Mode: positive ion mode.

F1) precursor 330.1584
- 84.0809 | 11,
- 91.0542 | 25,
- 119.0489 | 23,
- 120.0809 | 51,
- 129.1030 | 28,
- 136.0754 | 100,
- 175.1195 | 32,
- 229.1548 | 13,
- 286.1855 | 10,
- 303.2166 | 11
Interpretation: By mass alone: 136.0754 C8H10NO+, 91.0542 C7H7+, 84.0809 C5H10N+. No formula scored well. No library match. Retention 2.7 min.

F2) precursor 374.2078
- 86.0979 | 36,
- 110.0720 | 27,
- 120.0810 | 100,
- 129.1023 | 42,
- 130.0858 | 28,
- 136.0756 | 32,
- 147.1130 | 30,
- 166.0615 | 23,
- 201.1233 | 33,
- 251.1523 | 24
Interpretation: Tentative composition C20H28N3O4+. This ion alone may not settle the call. Retention 3.0 min.
Peak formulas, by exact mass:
m/z 251.1523 C14H21NO3+•
m/z 201.1233 C9H17N2O3+ (C11H11NO lost)
m/z 166.0615 C7H8N3O2+
m/z 147.1130 C6H15N2O2+
m/z 136.0756 C8H10NO+
m/z 130.0858 C6H12NO2+
m/z 110.0720 C5H8N3+

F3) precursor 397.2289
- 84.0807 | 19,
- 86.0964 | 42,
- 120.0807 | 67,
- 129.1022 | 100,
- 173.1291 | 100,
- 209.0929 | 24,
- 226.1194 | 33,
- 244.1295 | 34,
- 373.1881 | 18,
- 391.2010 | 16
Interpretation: By mass alone: 86.0964 C5H12N+, 84.0807 C5H10N+. No formula scored well. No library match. Retention 3.4 min.

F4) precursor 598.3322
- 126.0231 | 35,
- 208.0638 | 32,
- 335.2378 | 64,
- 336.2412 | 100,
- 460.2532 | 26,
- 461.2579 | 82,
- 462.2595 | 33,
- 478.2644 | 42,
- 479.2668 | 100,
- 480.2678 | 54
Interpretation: No formula scored well. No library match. Retention 3.8 min.

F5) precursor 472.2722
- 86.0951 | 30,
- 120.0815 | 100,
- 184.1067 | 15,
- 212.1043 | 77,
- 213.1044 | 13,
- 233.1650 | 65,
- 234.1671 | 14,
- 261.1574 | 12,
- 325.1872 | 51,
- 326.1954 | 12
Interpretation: Tentative composition C28H34N5O2+. Retention 3.8 min.

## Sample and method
Source: Mus musculus
MS platform: impact
Method: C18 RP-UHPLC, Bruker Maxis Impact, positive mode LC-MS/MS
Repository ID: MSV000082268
